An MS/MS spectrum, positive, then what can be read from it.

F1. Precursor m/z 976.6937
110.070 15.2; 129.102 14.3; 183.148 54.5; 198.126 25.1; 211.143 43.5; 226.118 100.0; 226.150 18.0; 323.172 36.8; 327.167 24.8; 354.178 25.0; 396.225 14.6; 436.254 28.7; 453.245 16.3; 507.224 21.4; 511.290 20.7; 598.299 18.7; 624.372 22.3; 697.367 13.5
By mass alone: 110.070 C5H8N3+. Possible markers: 110.070 (histidine immonium). Formula: undetermined. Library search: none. Observed at 5.0 min.

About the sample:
Source: Homo sapiens
Acquired on: maXis
Material: breast milk
Method: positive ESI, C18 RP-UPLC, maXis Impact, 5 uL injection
Extract: methanol-water (4:1)
Clinical group: healthy
